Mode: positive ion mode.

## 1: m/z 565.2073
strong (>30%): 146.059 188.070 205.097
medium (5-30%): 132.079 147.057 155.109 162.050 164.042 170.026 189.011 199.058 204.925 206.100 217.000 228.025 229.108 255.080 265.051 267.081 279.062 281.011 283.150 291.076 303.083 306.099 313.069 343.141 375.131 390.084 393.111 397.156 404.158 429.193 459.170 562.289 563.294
Best ion formula, uncertain: C24H33N6O8S+. tR 0.9 min.
Fragment ions: 459.170 C22H27N4O5S+; 397.156 C22H25N2O3S+; 393.111 C18H21N2O6S+; 343.141 C13H27O8S+; 281.011 C12H9O6S+; 279.062 C13H7N6O2+; 267.081 C8H15N2O8+; 228.025 C7H6N3O6+; 217.000 C4H9O8S+; 205.097 C11H13N2O2+; 189.011 C9H5N2OS+; 188.070 C11H10NO2+; 170.026 C7H8NO2S+; 162.050 C4H8N3O4+

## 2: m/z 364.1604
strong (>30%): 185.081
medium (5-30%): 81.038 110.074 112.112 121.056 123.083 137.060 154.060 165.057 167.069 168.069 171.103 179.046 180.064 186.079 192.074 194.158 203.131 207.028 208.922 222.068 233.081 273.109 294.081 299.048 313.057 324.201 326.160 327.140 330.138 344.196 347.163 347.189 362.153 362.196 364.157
Likely formula C15H22O9 ([M+NH4]+, ion C15H26NO9+). tR 1.8 min.
Fragment ions: 294.081 C10H16NO9+ (C5H10 lost); 233.081 C13H13O4+; 185.081 C9H13O4+; 180.064 C9H10NO3+; 167.069 C9H11O3+; 137.060 C8H9O2+

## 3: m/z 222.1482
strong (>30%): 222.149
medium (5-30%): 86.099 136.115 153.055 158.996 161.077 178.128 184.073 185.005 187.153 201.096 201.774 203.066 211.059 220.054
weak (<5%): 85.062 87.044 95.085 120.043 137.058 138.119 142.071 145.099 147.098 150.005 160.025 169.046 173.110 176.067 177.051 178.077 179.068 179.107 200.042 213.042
Best ion formula, uncertain: C13H20NO2+. A better scan would help confirm this. tR 1.8 min.

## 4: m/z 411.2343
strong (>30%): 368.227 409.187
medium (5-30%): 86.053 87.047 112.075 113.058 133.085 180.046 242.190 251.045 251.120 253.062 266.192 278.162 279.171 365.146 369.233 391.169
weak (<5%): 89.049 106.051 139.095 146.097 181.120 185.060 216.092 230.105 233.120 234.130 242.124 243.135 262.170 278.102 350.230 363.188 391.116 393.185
Mass differences fit HNCO to 368.227. Fragments with one fitting formula: 133.085 C6H13O3+. No confident formula. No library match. tR 2.1 min.

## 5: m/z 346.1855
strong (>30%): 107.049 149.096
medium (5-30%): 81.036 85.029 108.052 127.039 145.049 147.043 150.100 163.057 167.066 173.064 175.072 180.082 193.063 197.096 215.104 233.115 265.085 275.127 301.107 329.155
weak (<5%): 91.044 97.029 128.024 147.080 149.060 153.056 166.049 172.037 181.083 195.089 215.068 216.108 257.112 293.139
[M+NH4]+ of C16H24O7; a weak lead is Rhododendrin, CC(CCc1ccc(O)cc1)OC1OC(CO)C(O)C(O)C1O or something close to it. Class: Fatty Acyls. tR 2.3 min.
Fragment ions: 275.127 C16H19O4+ (H9NO3 lost); 197.096 C14H13O+; 149.096 C10H13O+; 149.060 C9H9O2+; 147.043 C9H7O2+; 145.049 C6H9O4+; 127.039 C6H7O3+; 107.049 C7H7O+; 85.029 C4H5O2+
Ranked candidates for C16H24O7 [M+NH4]+: Rhododendrin, CC(CCc1ccc(O)cc1)OC1OC(CO)C(O)C(O)C1O (65%); CC(O)CCc1ccc(OC2OC(CO)C(O)C(O)C2O)cc1 (6%); something else (29%)

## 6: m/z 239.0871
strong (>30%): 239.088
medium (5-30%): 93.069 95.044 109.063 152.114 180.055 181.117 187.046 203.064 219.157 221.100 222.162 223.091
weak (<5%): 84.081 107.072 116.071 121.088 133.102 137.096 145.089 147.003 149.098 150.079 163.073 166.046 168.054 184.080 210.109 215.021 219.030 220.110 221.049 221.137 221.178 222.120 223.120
Fragments with one fitting formula: 137.096 C9H13O+, 84.081 C5H10N+. No confident formula. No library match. tR 2.4 min.

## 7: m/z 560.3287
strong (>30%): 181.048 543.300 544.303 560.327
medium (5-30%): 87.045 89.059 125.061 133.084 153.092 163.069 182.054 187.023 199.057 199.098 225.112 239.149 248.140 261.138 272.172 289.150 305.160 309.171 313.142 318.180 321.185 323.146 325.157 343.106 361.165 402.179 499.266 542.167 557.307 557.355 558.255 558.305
Mass differences fit NH3 to 543.300. Fragments with one fitting formula: 89.059 C4H9O2+. No confident formula. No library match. tR 2.6 min.

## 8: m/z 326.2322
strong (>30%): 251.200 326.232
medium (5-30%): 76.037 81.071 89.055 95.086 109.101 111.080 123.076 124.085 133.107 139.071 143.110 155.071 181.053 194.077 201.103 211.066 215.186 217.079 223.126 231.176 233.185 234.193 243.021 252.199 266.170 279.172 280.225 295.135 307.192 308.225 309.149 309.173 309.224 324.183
Likely formula C18H31NO4 ([M+H]+, ion C18H32NO4+). Class: Carboxylic acids and derivatives. tR 3.1 min.
Fragment ions: 326.232 C18H32NO4+ precursor; 280.225 C17H30NO2+ (CH2O2 lost); 251.200 C16H27O2+ (C2H5NO2 lost); 155.071 C8H11O3+; 111.080 C7H11O+; 109.101 C8H13+; 95.086 C7H11+

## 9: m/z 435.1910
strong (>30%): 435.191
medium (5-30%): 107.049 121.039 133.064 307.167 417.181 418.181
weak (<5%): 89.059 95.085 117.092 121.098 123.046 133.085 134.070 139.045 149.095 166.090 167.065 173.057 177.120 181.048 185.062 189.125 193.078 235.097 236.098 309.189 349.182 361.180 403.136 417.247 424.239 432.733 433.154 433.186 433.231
Mass differences fit H2O to 417.181. Fragments with one fitting formula: 107.049 C7H7O+, 95.085 C7H11+, 89.059 C4H9O2+. No confident formula. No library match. tR 3.4 min.

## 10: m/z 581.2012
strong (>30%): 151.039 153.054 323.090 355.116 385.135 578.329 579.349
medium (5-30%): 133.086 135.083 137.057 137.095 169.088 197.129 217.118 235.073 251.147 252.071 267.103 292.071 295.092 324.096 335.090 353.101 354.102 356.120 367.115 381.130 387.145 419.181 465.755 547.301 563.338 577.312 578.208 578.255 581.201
Fragments with one fitting formula: 153.054 C8H9O3+, 133.086 C6H13O3+. No confident formula. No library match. tR 3.9 min.

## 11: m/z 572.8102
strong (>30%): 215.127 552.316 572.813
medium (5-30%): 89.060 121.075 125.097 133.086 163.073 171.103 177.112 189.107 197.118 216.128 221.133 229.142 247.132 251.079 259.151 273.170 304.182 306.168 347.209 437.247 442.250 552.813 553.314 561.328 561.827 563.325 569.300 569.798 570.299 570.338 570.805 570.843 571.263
Fragments with one fitting formula: 133.086 C6H13O3+, 89.060 C4H9O2+. No confident formula. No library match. tR 3.9 min.

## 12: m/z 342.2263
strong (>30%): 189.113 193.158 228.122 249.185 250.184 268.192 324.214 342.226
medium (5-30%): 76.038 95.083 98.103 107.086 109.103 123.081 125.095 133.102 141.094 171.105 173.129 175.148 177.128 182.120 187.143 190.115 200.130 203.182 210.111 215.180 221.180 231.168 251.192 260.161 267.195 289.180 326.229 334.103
Mass differences fit H2O to 324.214. No confident formula. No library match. tR 4.3 min.

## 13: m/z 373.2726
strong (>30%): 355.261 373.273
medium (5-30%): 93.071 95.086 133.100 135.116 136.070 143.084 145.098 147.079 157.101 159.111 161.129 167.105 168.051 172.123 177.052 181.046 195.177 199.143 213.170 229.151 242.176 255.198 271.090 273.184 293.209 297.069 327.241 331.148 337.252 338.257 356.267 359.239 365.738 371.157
Best ion formula, uncertain: C24H37O3+. tR 4.5 min.
Fragment ions: 373.273 C24H37O3+ precursor; 355.261 C24H35O2+ (H2O lost); 337.252 C24H33O+ (2 H2O lost); 273.184 C18H25O2+; 157.101 C12H13+; 147.079 C10H11O+; 135.116 C10H15+; 133.100 C10H13+; 95.086 C7H11+

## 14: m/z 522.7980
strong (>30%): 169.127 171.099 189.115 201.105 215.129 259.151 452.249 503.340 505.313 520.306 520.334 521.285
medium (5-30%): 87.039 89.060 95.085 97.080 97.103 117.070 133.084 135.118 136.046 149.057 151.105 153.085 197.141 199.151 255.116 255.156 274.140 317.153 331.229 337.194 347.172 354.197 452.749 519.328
Fragments with one fitting formula: 117.070 C9H9+, 95.085 C7H11+, 89.060 C4H9O2+. No confident formula. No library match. tR 4.5 min.

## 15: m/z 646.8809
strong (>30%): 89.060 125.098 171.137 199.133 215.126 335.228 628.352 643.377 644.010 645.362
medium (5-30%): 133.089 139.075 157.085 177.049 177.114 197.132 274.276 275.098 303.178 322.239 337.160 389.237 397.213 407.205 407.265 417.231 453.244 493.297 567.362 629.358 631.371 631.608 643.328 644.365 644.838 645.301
Fragments with one fitting formula: 171.137 C10H19O2+, 89.060 C4H9O2+. No confident formula. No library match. tR 4.8 min.

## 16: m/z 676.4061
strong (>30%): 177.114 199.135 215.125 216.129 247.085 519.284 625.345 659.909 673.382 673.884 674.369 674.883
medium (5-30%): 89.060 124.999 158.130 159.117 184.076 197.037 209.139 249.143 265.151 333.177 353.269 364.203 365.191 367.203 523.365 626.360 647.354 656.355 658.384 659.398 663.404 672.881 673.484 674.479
Fragments with one fitting formula: 159.117 C12H15+, 89.060 C4H9O2+. No confident formula. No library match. tR 5.2 min.
